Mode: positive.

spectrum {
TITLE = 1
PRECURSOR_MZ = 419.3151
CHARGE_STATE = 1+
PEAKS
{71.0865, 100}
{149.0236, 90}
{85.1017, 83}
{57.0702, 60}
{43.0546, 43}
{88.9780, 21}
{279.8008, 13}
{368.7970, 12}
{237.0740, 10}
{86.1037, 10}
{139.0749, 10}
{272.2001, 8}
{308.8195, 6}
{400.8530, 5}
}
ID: Ion formula probably C26H43O4+. The call may need more than this one scan.

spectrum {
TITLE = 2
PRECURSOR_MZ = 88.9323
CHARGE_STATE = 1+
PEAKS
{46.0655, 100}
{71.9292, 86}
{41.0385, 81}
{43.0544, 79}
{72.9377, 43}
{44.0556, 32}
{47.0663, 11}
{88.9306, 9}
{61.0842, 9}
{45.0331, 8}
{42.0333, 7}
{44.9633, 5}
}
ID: Reads as iron adduct ion (FeHO2+).

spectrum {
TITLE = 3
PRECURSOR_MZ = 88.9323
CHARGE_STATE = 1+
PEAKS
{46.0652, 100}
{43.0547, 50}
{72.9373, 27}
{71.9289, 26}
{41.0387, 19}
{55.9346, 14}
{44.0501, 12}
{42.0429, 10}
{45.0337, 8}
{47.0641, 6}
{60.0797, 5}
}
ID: Reads as iron adduct ion (FeHO2+).

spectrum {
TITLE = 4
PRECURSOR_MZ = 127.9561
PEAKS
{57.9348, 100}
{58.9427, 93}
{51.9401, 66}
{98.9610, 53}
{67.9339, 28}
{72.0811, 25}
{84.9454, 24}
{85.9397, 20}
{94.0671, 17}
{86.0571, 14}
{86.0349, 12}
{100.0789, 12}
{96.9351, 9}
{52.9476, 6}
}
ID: Likely inorganic or metal-containing ion.

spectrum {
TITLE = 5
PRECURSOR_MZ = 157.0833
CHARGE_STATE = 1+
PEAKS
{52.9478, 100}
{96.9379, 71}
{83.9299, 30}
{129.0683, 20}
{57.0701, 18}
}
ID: Likely inorganic or metal-containing ion. A better scan would help confirm this.

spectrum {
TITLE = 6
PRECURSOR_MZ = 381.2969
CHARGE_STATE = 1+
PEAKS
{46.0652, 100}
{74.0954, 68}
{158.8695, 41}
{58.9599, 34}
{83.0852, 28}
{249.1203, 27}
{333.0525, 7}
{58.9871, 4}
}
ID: Low-mass fragments fit 83.0852 C6H11+, 74.0954 C4H12N+, 46.0652 C2H8N+. No formula scored well. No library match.

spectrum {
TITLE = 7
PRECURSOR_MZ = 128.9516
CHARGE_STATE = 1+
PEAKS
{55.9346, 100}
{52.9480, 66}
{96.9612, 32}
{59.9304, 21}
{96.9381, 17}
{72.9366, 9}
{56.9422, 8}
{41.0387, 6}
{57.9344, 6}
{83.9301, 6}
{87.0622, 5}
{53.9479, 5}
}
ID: Likely inorganic or metal-containing ion.

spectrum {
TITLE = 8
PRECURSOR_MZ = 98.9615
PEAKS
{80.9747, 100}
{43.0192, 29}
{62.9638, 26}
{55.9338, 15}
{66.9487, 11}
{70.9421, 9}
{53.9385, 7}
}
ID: Likely inorganic or metal-containing ion.

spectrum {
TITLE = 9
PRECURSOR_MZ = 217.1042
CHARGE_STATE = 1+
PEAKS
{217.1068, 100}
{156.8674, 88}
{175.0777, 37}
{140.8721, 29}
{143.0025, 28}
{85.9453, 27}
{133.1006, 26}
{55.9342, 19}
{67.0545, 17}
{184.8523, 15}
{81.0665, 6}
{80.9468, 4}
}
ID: Low-mass fragments fit 133.1006 C10H13+, 67.0545 C5H7+. No formula scored well. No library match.

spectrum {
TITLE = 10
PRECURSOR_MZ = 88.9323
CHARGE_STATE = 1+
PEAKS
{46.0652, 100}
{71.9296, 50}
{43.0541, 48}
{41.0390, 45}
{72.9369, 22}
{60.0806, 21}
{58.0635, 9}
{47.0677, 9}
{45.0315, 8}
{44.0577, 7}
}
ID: Reads as iron adduct ion (FeHO2+).

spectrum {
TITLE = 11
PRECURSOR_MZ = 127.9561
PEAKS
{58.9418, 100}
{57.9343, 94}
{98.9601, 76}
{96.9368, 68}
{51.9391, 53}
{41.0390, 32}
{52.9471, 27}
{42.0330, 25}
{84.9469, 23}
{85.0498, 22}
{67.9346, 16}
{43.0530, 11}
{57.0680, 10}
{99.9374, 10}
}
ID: Likely inorganic or metal-containing ion.

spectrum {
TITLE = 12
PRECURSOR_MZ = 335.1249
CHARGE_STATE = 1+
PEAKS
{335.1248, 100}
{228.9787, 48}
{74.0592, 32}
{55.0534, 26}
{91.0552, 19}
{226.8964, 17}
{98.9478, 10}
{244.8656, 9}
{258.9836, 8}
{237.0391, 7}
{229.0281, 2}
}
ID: Low-mass fragments fit 74.0592 C3H8NO+, 55.0534 C4H7+. No formula scored well. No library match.

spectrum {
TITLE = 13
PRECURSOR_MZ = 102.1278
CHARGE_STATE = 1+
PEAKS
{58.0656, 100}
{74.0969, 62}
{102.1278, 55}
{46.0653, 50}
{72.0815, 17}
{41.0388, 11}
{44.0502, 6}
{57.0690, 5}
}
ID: Precursor loses C2H4 to 74.0969, C4H8 to 46.0653. Peaks explained: 74.0969 C4H12N+, 72.0815 C4H10N+, 58.0656 C3H8N+, 46.0653 C2H8N+. [M+H]+ of C6H15N, probably Triethylamine, CCN(CC)CC. Class: Organonitrogen compounds.
Possible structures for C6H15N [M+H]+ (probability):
  Triethylamine, CCN(CC)CC: 0.80
  other: 0.20

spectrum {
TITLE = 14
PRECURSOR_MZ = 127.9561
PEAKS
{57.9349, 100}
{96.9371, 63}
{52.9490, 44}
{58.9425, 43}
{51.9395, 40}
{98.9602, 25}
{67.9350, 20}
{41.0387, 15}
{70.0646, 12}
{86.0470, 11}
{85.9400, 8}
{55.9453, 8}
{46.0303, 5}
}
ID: Likely inorganic or metal-containing ion.

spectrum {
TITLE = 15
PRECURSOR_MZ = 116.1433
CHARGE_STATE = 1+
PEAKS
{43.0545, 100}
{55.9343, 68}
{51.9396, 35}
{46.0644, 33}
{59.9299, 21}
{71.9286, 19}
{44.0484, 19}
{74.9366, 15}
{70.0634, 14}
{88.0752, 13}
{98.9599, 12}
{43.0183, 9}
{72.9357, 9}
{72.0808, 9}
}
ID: C7H18N+; most likely C7H17N as [M+H]+. No structure assigned. Some main peaks are unassigned, so the spectrum may be mixed.

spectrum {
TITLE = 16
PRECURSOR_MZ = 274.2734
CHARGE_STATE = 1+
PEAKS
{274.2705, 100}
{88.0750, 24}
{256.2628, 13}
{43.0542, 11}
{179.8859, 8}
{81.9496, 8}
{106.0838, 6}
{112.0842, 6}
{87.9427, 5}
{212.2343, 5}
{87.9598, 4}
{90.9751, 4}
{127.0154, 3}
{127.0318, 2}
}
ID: Precursor loses H2O to 256.2628. Low-mass fragments fit 88.0750 C4H10NO+, 43.0542 C3H7+. Candidate ion formulas, none certain: C16H36NO2+ 0.79. If right, neutral C16H35NO2, [M+H]+. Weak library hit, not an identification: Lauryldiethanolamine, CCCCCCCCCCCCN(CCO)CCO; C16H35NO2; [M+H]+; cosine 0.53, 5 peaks.

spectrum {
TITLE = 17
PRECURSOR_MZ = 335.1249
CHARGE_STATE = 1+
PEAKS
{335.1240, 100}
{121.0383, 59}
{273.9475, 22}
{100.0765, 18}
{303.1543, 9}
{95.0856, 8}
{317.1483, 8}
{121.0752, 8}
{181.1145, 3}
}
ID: Low-mass fragments fit 121.0752 C7H9N2+, 95.0856 C7H11+. No formula scored well. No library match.

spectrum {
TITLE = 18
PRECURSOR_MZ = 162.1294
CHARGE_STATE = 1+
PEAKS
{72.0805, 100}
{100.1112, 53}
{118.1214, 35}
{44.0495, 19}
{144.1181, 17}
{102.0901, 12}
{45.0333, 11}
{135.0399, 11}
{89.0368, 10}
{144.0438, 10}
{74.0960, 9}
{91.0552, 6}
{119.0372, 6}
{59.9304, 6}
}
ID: Precursor loses H2O to 144.1181. Low-mass fragments fit 100.1112 C6H14N+, 72.0805 C4H10N+, 44.0495 C2H6N+. No formula scored well. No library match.

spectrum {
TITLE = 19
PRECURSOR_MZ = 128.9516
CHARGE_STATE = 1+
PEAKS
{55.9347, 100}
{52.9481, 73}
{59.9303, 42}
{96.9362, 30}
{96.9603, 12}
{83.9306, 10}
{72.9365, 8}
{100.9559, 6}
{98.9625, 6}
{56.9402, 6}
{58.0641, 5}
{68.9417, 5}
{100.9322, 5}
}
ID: Likely inorganic or metal-containing ion.

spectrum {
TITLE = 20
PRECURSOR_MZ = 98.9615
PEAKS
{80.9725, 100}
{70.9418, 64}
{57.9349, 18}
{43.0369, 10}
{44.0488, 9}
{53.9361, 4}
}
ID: Likely inorganic or metal-containing ion.

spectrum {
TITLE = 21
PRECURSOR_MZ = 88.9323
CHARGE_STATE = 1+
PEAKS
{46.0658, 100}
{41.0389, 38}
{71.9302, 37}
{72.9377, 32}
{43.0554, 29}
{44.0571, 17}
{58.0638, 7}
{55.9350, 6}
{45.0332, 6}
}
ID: Reads as iron adduct ion (FeHO2+).

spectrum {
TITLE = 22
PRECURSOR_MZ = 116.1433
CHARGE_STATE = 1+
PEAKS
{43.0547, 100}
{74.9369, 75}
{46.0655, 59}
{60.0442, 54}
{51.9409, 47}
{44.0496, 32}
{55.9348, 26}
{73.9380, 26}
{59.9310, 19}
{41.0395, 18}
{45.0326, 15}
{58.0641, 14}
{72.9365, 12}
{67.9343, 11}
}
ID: C7H18N+; most likely C7H17N as [M+H]+. No structure assigned. Some main peaks are unassigned, so the spectrum may be mixed.

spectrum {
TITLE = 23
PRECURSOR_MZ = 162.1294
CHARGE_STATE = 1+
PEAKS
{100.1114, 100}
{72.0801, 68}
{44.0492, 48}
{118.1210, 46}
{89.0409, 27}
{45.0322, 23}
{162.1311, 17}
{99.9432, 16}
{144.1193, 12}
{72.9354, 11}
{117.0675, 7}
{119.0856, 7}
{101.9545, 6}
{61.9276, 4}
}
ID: Precursor loses H2O to 144.1193. Low-mass fragments fit 100.1114 C6H14N+, 72.0801 C4H10N+, 44.0492 C2H6N+. No formula scored well. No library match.

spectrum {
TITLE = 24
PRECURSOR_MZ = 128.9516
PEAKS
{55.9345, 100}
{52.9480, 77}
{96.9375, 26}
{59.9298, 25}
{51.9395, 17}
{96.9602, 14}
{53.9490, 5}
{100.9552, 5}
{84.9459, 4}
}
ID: Likely inorganic or metal-containing ion.

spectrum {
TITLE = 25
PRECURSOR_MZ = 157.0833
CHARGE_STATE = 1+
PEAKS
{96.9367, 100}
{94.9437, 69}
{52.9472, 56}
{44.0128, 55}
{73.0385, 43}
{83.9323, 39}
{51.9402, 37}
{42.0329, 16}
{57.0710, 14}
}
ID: Likely inorganic or metal-containing ion.

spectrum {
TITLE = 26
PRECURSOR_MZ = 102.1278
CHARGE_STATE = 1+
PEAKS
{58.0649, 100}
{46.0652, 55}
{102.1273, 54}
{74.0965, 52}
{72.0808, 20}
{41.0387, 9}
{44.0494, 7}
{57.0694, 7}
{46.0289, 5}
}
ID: Precursor loses C2H4 to 74.0965, C4H8 to 46.0652. [M+H]+ of C6H15N, probably Triethylamine, CCN(CC)CC. Class: Organonitrogen compounds.
Possible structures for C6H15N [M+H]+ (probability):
  Triethylamine, CCN(CC)CC: 0.80
  other: 0.20

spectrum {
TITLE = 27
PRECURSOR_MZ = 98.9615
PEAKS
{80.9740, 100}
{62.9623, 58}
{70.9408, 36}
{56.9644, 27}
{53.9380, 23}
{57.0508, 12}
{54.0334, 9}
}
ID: Likely inorganic or metal-containing ion.

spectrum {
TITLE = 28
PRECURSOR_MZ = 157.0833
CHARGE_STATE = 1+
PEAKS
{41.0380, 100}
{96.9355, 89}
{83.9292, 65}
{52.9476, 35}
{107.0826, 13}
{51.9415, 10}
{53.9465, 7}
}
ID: Likely inorganic or metal-containing ion. A better scan would help confirm this.

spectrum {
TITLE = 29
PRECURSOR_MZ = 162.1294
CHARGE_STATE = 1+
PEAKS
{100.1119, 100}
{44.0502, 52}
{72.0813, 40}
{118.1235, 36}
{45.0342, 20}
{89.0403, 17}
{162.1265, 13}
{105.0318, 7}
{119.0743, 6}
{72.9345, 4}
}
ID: Low-mass fragments fit 100.1119 C6H14N+, 44.0502 C2H6N+. No formula scored well. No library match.

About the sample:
Species: Homo sapiens
Acquired on: 6545 Q-TOF LC/MS
Study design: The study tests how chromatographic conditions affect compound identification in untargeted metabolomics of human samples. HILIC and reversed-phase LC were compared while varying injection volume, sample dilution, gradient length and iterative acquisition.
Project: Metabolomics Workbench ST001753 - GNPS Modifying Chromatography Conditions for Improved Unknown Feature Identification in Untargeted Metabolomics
